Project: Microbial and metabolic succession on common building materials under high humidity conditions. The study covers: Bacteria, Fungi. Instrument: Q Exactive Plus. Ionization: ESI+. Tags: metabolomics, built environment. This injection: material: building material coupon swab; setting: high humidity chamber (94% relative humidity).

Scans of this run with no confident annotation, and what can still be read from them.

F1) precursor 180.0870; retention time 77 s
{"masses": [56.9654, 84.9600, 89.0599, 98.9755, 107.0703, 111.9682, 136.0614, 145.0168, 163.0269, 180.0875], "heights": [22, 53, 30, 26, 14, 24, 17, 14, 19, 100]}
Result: Composition C6H14NO5+; not identified further. A better scan would help confirm this. Some main peaks are unassigned, so the spectrum may be mixed.

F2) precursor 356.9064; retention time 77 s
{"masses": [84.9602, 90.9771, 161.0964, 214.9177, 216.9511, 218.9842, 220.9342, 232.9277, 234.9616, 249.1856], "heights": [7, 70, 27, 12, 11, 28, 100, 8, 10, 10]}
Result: Likely inorganic or metal-containing ion.

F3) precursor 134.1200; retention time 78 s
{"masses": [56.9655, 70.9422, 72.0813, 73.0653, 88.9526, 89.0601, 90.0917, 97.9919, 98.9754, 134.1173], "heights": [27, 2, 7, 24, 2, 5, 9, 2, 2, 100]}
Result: Likely formula C6H15NO2 ([M+H]+, ion C6H16NO2+).
Peak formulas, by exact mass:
  72.0813 C4H10N+
  73.0653 C4H9O+
  89.0601 C4H9O2+
  90.0917 C4H12NO+
  134.1173 C6H16NO2+ (precursor)

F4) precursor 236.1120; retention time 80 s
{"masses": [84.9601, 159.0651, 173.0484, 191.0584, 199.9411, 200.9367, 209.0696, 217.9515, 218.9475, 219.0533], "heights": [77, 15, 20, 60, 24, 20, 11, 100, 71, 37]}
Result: Likely formula C9H14O6 ([M+NH4]+, ion C9H18NO6+). Some main peaks are unassigned, so the spectrum may be mixed.

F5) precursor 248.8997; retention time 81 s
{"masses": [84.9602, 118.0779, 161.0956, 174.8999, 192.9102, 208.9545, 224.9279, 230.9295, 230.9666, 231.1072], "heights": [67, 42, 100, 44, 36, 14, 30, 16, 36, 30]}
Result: Likely inorganic or metal-containing ion.

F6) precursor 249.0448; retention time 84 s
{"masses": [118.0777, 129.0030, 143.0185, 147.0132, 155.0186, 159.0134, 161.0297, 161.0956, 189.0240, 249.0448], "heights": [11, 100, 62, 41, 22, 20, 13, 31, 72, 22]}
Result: Mass differences fit C2H4O2 to 189.0240. No confident formula. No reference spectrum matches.

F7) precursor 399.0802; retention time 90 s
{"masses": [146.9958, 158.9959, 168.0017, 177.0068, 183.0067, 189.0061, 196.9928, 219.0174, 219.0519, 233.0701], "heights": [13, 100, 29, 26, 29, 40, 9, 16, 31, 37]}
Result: Mass differences fit C6H12O6 to 219.0174. No confident formula. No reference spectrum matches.

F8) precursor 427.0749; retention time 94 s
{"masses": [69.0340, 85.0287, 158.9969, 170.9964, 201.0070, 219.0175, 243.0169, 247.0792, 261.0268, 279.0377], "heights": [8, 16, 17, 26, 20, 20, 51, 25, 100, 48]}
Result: Likely metal adduct ion.

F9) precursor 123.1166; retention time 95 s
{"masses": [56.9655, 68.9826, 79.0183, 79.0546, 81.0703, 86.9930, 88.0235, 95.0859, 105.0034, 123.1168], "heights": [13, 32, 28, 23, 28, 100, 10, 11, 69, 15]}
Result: Tentative composition C9H15+. Possibly formed in the source. Some main peaks are unassigned, so the spectrum may be mixed.

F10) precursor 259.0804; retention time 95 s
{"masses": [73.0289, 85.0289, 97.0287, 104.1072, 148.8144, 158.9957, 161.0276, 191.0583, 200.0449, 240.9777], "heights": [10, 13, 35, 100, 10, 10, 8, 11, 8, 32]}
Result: Composition C11H15O7+; not identified further. A better scan would help confirm this. Some main peaks are unassigned, so the spectrum may be mixed.

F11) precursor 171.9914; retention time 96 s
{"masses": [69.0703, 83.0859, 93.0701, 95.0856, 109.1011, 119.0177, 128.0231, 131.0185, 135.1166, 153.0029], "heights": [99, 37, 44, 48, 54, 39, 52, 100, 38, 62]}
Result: No confident formula. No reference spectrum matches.

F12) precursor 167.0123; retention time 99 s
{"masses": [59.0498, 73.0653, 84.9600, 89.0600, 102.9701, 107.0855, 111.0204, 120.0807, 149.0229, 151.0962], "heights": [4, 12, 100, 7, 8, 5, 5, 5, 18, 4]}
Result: No confident formula. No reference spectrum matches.

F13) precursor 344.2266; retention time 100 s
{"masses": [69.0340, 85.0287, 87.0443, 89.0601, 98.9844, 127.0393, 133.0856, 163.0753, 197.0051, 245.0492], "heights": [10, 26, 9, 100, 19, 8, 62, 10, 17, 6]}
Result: [M+NH4]+ of C14H30O8, probably heptaethylene glycol, OCCOCCOCCOCCOCCOCCOCCO.
Peak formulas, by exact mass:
  69.0340 C4H5O+
  85.0287 C4H5O2+
  87.0443 C4H7O2+
  89.0601 C4H9O2+ from *CCOCCO
  127.0393 C6H7O3+
  133.0856 C6H13O3+ from *CCOCCOCCO
  163.0753 C10H11O2+
Structure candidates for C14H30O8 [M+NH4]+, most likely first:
  heptaethylene glycol, OCCOCCOCCOCCOCCOCCOCCO, p=0.81
  other, p=0.19

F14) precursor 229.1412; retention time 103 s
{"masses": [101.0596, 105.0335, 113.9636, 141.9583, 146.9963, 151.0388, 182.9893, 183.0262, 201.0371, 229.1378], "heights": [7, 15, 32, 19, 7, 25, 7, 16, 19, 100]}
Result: No confident formula. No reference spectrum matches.

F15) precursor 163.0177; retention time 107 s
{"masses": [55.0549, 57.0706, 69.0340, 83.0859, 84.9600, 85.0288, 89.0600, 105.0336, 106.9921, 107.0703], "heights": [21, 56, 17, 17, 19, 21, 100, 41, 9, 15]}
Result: Low-mass fragments fit 85.0288 C4H5O2+, 69.0340 C4H5O+, 55.0549 C4H7+. No confident formula. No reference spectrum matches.
